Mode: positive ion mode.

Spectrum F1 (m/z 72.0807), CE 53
**TOP [50-100%]** 72.0810 [C4H10N+ (precursor)]
**HIGH [20-50%]** 55.0547 [C4H7+], 57.0577
**MID [5-20%]** 56.0498 [C3H6N+], 70.0657
What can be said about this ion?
Composition C4H10N+; not identified further. Elutes at 27.7 min.

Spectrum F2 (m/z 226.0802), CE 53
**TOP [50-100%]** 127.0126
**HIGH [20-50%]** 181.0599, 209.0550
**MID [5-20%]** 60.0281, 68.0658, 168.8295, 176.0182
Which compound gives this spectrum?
Composition C12H15ClNO+; not identified further. The selected precursor is its M+2 isotope peak. Elutes at 27.6 min.

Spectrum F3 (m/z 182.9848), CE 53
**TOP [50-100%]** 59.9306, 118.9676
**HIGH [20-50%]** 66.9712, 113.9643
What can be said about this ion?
Reads as inorganic or metal-containing ion. Elutes at 27.8 min.

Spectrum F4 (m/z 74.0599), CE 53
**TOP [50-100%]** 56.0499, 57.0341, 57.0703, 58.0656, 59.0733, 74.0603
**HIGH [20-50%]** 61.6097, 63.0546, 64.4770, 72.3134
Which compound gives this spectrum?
Composition C3H8NO+; not identified further. This scan alone may not settle the call. The spectrum may be mixed. Elutes at 27.8 min.

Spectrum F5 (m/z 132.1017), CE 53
**TOP [50-100%]** 86.0968 [C5H12N+]
**MID [5-20%]** 50.5054, 56.3081, 61.9799, 69.0702 [C5H9+], 122.2625, 129.8207
What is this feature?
Likely formula C6H13NO2 ([M+H]+, ion C6H14NO2+). Class: Carboxylic acids and derivatives. Elutes at 27.5 min.
Structure candidates for C6H13NO2 [M+H]+, most likely first: Isoleucine, CCC(C)C(N)C(=O)O (0.41); Leucine, CC(C)CC(N)C(=O)O (0.14); 2-hydroxy-3-methylpentanamide, CCC(C)C(O)C(N)=O (0.06); something else (0.39)

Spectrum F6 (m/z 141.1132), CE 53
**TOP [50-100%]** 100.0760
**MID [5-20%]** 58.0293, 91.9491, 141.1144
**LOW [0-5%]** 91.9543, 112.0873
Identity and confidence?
Best ion formula, uncertain: C6H13N4+. This scan alone may not settle the call. Some main peaks are unassigned, so the spectrum may be mixed. Elutes at 27.8 min.

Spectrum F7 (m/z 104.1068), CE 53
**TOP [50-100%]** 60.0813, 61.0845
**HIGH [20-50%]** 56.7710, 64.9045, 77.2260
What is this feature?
Composition C5H14NO+; not identified further. Some main peaks are unassigned, so the spectrum may be mixed. Elutes at 27.5 min.

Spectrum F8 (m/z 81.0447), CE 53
**TOP [50-100%]** 54.0343 [C3H4N+]
**HIGH [20-50%]** 81.0450 [C4H5N2+ (precursor)]
**MID [5-20%]** 53.9979
**LOW [0-5%]** 53.9435
Best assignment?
Likely formula C4H4N2 ([M+H]+, ion C4H5N2+). Elutes at 27.7 min.
Structure candidates for C4H4N2 [M+H]+, most likely first: Pyrimidine, c1cncnc1 (0.37); Pyrazine, c1cnccn1 (0.17); Pyridazine, c1ccnnc1 (0.05); something else (0.41)

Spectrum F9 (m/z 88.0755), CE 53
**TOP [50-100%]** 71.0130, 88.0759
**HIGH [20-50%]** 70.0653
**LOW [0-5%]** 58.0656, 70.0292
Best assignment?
Likely formula C4H9NO ([M+H]+, ion C4H10NO+). The spectrum may be mixed. Elutes at 27.8 min.

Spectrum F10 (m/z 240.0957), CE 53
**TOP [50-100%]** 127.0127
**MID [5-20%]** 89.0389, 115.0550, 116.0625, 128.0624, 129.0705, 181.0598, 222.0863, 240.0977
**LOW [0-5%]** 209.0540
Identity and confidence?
Composition C13H17ClNO+; not identified further. The selected precursor is its M+2 isotope peak. Elutes at 27.6 min.

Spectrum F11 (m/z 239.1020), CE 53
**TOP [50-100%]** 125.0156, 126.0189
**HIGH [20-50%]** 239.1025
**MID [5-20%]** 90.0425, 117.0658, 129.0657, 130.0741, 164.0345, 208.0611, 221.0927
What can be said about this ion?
Composition C13H17ClNO+; not identified further. Class: Benzene and substituted derivatives. The selected precursor is its M+1 isotope peak. Elutes at 27.7 min.

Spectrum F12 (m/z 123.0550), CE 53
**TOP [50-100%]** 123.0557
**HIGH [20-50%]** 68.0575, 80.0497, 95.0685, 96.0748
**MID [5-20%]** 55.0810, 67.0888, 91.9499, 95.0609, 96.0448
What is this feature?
Composition C6H7N2O+; not identified further. The spectrum may be mixed. Elutes at 27.5 min.

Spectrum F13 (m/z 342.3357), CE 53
**TOP [50-100%]** 57.0703 [C4H9+], 91.9488, 283.2638 [C18H35O2+], 342.3373 [C21H44NO2+ (precursor)]
**HIGH [20-50%]** 50.9102, 138.9097
What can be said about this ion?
Best ion formula, uncertain: C21H44NO2+. Elutes at 27.7 min.
Structure candidates for C21H44NO2 [M]+, most likely first: hexadecanoylcholine, CCCCCCCCCCCCCCCC(=O)OCC[N+](C)(C)C (0.30); something else (0.70)

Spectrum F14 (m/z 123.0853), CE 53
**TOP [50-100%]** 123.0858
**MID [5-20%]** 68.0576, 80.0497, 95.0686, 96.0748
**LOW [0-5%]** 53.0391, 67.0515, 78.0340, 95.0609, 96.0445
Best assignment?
Neutral losses: HCN to 96.0748. Elutes at 27.7 min.

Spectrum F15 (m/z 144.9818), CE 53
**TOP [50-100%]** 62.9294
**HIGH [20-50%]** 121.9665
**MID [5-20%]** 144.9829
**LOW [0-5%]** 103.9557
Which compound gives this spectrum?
Reads as inorganic or metal-containing ion. Elutes at 27.5 min.

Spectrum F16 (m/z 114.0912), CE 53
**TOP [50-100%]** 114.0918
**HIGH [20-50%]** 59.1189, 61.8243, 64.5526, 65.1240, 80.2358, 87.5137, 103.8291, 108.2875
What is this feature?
Best ion formula, uncertain: C6H12NO+. This scan alone may not settle the call. The spectrum may be mixed. Elutes at 27.7 min.

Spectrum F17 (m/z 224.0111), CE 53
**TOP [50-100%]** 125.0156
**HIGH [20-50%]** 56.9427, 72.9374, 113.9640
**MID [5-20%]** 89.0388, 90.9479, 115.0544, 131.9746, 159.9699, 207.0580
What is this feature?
No annotation. The spectrum may be mixed. Elutes at 27.5 min.

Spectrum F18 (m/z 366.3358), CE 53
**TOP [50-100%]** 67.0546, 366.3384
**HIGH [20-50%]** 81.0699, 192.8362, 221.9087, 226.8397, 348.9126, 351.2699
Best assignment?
Best ion formula, uncertain: C23H44NO2+. Elutes at 27.7 min.

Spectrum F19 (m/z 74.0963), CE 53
**TOP [50-100%]** 74.0967 [C4H12N+ (precursor)]
**MID [5-20%]** 56.0499, 57.0340, 57.0703 [C4H9+], 58.0655 [C3H8N+], 59.0734
**LOW [0-5%]** 61.7496, 63.9265
What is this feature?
Composition C4H12N+; not identified further. Elutes at 27.7 min.
Structure candidates, most likely first: Tetramethylammonium, C[N+](C)(C)C as [M]+ (0.30); N,N-Dimethylethylamine, CCN(C)C as [M+H]+ (0.09); something else (0.61)

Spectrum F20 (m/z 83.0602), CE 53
**TOP [50-100%]** 56.0500 [C3H6N+]
**HIGH [20-50%]** 55.0278, 57.9595, 74.0967
What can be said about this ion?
Likely formula C4H6N2 ([M+H]+, ion C4H7N2+). Elutes at 27.6 min.
Structure candidates for C4H6N2 [M+H]+, most likely first: Fomepizole, Cc1cn[nH]c1 (0.33); 4-methylimidazole, Cc1cnc[nH]1 (0.06); 1-Methylimidazole, Cn1ccnc1 (0.06); something else (0.55)

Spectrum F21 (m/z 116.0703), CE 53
**TOP [50-100%]** 70.0654 [C4H8N+]
**MID [5-20%]** 71.0130 [C3H3O2+], 88.0395 [C3H6NO2+], 116.0712 [C5H10NO2+ (precursor)]
**LOW [0-5%]** 59.9629
Identity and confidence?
[M+H]+ of C5H9NO2; best candidate, uncertain: Proline, O=C(O)C1CCCN1. Class: Carboxylic acids and derivatives. Elutes at 27.6 min.
Structure candidates for C5H9NO2 [M+H]+, most likely first: Proline, O=C(O)C1CCCN1 (0.59); something else (0.41)

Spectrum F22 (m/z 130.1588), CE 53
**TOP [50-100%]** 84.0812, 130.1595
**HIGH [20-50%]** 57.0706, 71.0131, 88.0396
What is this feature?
Composition C8H20N+; not identified further. The spectrum may be mixed. Elutes at 27.4 min.

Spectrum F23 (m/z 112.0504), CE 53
**TOP [50-100%]** 112.0511 [C4H6N3O+ (precursor)]
**HIGH [20-50%]** 69.0449 [C3H5N2+], 95.0243 [C4H3N2O+]
**MID [5-20%]** 61.9106
Best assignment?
Likely formula C4H5N3O ([M+H]+, ion C4H6N3O+). Elutes at 27.7 min.
Structure candidates for C4H5N3O [M+H]+, most likely first: Cytosine, N=c1ccnc(O)[nH]1 (0.41); Imexon, NC1=NC(=O)N2CC12 (0.17); 2-aminoimidazole-2-carbaldehyde, NC1(C=O)N=CC=N1 (0.05); something else (0.37)

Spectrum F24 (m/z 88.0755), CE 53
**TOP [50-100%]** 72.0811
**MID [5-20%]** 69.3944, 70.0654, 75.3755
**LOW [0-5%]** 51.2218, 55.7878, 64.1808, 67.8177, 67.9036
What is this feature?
Composition C4H10NO+; not identified further. Elutes at 27.5 min.

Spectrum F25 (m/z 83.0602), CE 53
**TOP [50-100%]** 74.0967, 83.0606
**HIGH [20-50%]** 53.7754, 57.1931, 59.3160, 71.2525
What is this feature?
Composition C4H7N2+; not identified further. This scan alone may not settle the call. Some main peaks are unassigned, so the spectrum may be mixed. Elutes at 27.6 min.

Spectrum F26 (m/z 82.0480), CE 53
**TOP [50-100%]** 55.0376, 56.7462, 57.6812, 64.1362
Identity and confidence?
Composition C4H5N2+; not identified further. The selected precursor is its M+1 isotope peak. Elutes at 27.6 min.

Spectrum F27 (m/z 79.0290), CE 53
**TOP [50-100%]** 52.0187 [C3H2N+]
**MID [5-20%]** 50.1770, 50.7518, 52.1437, 59.7698, 60.2933
What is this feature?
Likely formula C4H2N2 ([M+H]+, ion C4H3N2+). This scan alone may not settle the call. Elutes at 27.4 min.
Structure candidates for C4H2N2 [M+H]+, most likely first: fumaronitrile, N#CC=CC#N (0.10); 2,6-diazabicyclo[2.2.0]hexa-1(6),2,4-triene, c1nc2ncc1-2 (0.03); something else (0.87)

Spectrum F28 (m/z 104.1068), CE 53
**TOP [50-100%]** 104.1073 [C5H14NO+ (precursor)]
**HIGH [20-50%]** 60.0812 [C3H10N+]
**MID [5-20%]** 58.0656 [C3H8N+]
**LOW [0-5%]** 59.0734
What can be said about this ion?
[M]+ of C5H14NO; best candidate, uncertain: Choline, C[N+](C)(C)CCO. Class: Organonitrogen compounds. Elutes at 27.5 min.
Structure candidates for C5H14NO [M]+, most likely first: Choline, C[N+](C)(C)CCO (0.67); something else (0.33)

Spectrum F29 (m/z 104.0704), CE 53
**TOP [50-100%]** 60.0812 [C3H10N+]
**HIGH [20-50%]** 58.0656 [C3H8N+]
**MID [5-20%]** 59.0733
What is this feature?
Likely formula C4H9NO2 ([M+H]+, ion C4H10NO2+). The spectrum may be mixed. Elutes at 27.8 min.

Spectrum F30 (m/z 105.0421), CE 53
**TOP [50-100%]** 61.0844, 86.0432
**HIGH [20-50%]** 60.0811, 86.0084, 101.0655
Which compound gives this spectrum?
Composition C4H6N2Na+; not identified further. Another ion of the same compound would help confirm this. Elutes at 27.5 min.

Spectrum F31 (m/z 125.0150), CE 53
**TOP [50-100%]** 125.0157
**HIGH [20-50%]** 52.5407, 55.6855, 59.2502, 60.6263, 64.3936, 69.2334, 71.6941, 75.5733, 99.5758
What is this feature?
Composition C7H6Cl+; not identified further. May be an in-source fragment. Some main peaks are unassigned, so the spectrum may be mixed. Elutes at 27.4 min.

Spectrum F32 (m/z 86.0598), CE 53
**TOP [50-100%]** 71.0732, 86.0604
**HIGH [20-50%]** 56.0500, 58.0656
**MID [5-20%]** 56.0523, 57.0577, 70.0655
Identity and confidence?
Likely formula C4H7NO ([M+H]+, ion C4H8NO+). The spectrum may be mixed. Elutes at 27.6 min.

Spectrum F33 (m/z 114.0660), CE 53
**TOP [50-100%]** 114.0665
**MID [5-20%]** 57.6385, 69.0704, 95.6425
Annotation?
Best ion formula, uncertain: C4H8N3O+. This scan alone may not settle the call. Elutes at 27.6 min.

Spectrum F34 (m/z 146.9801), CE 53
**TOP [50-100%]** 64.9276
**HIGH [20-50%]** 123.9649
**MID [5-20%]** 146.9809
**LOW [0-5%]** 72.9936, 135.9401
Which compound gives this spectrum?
Reads as inorganic or metal-containing ion. Elutes at 27.6 min.

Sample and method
Sample origin: Rattus norvegicus
MS platform: Thermo Q Exactive Orbitrap
Study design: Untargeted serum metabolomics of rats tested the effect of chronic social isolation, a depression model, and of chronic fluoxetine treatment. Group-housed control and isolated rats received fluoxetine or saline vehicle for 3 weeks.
This injection: material: serum; time: 3 weeks treatment; health: control (group housed); treatment: vehicle (saline); group: Control
Title: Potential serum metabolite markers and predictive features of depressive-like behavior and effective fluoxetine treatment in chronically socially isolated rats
